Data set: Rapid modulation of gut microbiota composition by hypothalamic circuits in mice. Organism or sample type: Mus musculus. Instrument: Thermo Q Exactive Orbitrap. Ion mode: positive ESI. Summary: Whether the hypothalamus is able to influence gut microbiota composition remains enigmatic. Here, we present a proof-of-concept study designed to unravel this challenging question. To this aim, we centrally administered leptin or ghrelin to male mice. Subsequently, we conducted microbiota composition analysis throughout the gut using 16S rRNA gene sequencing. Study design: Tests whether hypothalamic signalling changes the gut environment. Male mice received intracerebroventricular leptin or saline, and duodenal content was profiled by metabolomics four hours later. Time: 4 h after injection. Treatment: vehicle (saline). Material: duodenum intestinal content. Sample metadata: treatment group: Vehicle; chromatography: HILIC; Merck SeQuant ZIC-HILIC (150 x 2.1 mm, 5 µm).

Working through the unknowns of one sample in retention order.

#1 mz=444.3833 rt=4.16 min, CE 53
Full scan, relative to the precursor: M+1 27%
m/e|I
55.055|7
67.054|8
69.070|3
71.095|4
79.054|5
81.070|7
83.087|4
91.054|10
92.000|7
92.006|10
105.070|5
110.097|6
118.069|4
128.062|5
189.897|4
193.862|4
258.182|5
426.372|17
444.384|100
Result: Tentative composition C29H50NO2+. A better scan would help confirm this. (p = 0.89).
Peak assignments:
- 444.384 C29H50NO2+ (precursor)
- 426.372 C29H48NO+ (H2O lost)
- 128.062 C10H8+•
- 110.097 C7H12N+
- 105.070 C8H9+
- 91.054 C7H7+
- 81.070 C6H9+
- 79.054 C6H7+
- 69.070 C5H9+
- 67.054 C5H7+
- 55.055 C4H7+

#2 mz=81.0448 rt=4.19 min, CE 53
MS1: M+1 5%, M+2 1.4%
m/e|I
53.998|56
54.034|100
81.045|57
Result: C4H5N2+; most likely C4H4N2 as [M+H]+. No structure assigned. (p = 0.88).
Candidates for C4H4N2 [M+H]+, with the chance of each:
- 0.29 Pyrimidine, c1cncnc1
- 0.07 Pyridazine, c1ccnnc1
- 0.07 Pyrazine, c1cnccn1
- 0.57 none of these
Peak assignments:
- 81.045 C4H5N2+ (precursor)
- 54.034 C3H4N+ (HCN lost)

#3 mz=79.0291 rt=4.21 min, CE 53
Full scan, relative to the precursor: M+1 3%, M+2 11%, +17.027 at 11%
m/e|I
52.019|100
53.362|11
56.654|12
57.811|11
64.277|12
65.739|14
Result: C4H3N2+; most likely C4H2N2 as [M+H]+. No structure assigned. A better scan would help confirm this. (p = 0.78).
Peak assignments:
- 52.019 C3H2N+ (HCN lost)

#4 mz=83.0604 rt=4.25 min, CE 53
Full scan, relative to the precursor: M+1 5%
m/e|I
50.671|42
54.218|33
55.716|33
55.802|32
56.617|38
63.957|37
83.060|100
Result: Composition C4H7N2+; not identified further. A better scan would help confirm this. Much of the strong signal is not assigned to this ion.

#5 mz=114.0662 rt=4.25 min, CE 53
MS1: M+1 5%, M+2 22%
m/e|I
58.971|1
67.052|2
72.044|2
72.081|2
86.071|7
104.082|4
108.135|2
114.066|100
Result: Composition C4H8N3O+; not identified further. A better scan would help confirm this.

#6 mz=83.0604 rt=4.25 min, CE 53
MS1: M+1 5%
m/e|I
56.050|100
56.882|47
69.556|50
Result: C4H7N2+; most likely C4H6N2 as [M+H]+. No structure assigned. A better scan would help confirm this. (p = 0.86).
Candidates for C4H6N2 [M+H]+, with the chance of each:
- 0.24 Fomepizole, Cc1cn[nH]c1
- 0.03 1H-pyrrol-2-amine, Nc1ccc[nH]1
- 0.03 4-methylimidazole, Cc1cnc[nH]1
- 0.70 none of these
Peak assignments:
- 56.050 C3H6N+ (HCN lost)

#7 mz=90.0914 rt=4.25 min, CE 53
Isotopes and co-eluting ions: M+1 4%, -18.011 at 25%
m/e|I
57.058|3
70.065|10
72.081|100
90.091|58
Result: Likely Dimethylethanolamine, CN(C)CCO (C4H11NO, [M+H]+). Likely class: Organonitrogen compounds. (p = 0.77).
Candidates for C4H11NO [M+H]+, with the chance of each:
- 0.77 Dimethylethanolamine, CN(C)CCO
- 0.23 none of these
Peak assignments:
- 90.091 C4H12NO+ (precursor)
- 72.081 C4H10N+ (H2O lost)

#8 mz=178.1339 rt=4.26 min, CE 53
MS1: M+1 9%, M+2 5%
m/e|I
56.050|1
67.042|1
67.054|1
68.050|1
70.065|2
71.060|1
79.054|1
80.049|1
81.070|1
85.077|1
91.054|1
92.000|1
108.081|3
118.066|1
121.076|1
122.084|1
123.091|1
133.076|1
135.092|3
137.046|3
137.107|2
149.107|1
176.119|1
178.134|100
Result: Tentative composition C10H16N3+. (p = 0.82).
Peak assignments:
- 178.134 C10H16N3+ (precursor)
- 149.107 C9H13N2+ (CH3N lost)
- 137.107 C8H13N2+ (C2H3N lost)
- 135.092 C8H11N2+ (C2H5N lost)
- 133.076 C8H9N2+ (C2H7N lost)
- 123.091 C7H11N2+ (C3H5N lost)
- 122.084 C7H10N2+•
- 121.076 C7H9N2+ (C3H7N lost)
- 118.066 C8H8N+ (C2H8N2 lost)
- 108.081 C7H10N+ (C3H6N2 lost)
- 91.054 C7H7+ (C3H9N3 lost)
- 85.077 C4H9N2+ (C6H7N lost)
- 81.070 C6H9+ (C4H7N3 lost)
- 80.049 C5H6N+ (C5H10N2 lost)
- 79.054 C6H7+ (C4H9N3 lost)
- 71.060 C3H7N2+ (C7H9N lost)
- 70.065 C4H8N+ (C6H8N2 lost)
- 68.050 C4H6N+ (C6H10N2 lost)
- 67.054 C5H7+ (C5H9N3 lost)
- 56.050 C3H6N+ (C7H10N2 lost)

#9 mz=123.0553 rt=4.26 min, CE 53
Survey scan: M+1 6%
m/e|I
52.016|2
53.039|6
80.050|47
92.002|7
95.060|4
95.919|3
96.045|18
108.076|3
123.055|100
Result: Likely Nicotinamide, NC(=O)c1cccnc1 (C6H6N2O, [M+H]+). Likely class: Pyridines and derivatives. (p = 0.89).
Candidates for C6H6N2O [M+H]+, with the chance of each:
- 0.89 Nicotinamide, NC(=O)c1cccnc1
- 0.04 Isonicotinamide, NC(=O)c1ccncc1
- 0.07 none of these
Peak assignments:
- 123.055 C6H7N2O+ (precursor)
- 96.045 C5H6NO+ (HCN lost)
- 95.060 C5H7N2+ (CO lost)
- 80.050 C5H6N+ (HNCO lost)
- 53.039 C4H5+ (C2H2N2O lost)

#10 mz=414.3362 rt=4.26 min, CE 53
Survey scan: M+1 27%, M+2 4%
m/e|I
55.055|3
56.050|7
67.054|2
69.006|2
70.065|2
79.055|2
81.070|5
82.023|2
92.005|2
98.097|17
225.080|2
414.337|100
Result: C27H44NO2+; most likely C27H43NO2 as [M+H]+. No structure assigned. (p = 0.79).
Candidates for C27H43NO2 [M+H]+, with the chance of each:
- 0.46 Ebeiedinone, CC1CCC2C(C)C3CCC4C(CC5C4CC(=O)C4CC(O)CCC45C)C3CN2C1
- 0.54 none of these
Peak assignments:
- 414.337 C27H44NO2+ (precursor)
- 98.097 C6H12N+
- 81.070 C6H9+
- 79.055 C6H7+
- 70.065 C4H8N+
- 67.054 C5H7+
- 56.050 C3H6N+
- 55.055 C4H7+

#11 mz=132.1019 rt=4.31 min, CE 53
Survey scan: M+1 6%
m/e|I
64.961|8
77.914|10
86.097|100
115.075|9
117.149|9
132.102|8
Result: C6H14NO2+; most likely C6H13NO2 as [M+H]+. No structure assigned. Likely class: Carboxylic acids and derivatives. (p = 0.77).
Candidates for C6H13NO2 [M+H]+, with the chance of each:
- 0.11 Isoleucine, CCC(C)C(N)C(=O)O
- 0.04 Leucine, CC(C)CC(N)C(=O)O
- 0.85 none of these
Peak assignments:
- 132.102 C6H14NO2+ (precursor)
- 115.075 C6H11O2+ (NH3 lost)
- 86.097 C5H12N+ (CH2O2 lost)

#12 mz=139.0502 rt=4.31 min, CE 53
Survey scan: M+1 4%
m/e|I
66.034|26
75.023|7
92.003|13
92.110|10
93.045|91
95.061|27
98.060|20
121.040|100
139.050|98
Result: [M+H]+ of C6H6N2O2; probably Urocanic acid, O=C(O)C=Cc1cnc[nH]1 or a near isomer. Likely class: Azoles. (p = 0.72).
Candidates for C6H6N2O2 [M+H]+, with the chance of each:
- 0.40 Urocanic acid, O=C(O)C=Cc1cnc[nH]1
- 0.60 none of these
Peak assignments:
- 139.050 C6H7N2O2+ (precursor)
- 121.040 C6H5N2O+ (H2O lost)
- 95.061 C5H7N2+ (CO2 lost)
- 93.045 C5H5N2+ (CH2O2 lost)
- 66.034 C4H4N+ (C2H3NO2 lost)

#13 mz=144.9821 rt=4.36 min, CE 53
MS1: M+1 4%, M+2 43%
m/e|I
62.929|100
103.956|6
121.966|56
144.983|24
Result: Reads as inorganic or metal-containing ion. (p = 0.80)

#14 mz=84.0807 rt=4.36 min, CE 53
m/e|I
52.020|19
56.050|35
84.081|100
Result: Composition C5H10N+; not identified further. A better scan would help confirm this. (p = 0.97) The spectrum may be mixed.
Peak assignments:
- 84.081 C5H10N+ (precursor)
- 56.050 C3H6N+ (C2H4 lost)

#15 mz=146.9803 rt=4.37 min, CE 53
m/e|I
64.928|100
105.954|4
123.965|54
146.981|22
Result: Reads as inorganic or metal-containing ion. (p = 0.80)

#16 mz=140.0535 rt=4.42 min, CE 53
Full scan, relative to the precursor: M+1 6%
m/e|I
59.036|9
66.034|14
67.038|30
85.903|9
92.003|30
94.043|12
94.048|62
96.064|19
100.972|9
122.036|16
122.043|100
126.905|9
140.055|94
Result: Composition C6H7N2O2+; not identified further. The selected precursor is its M+1 isotope peak.
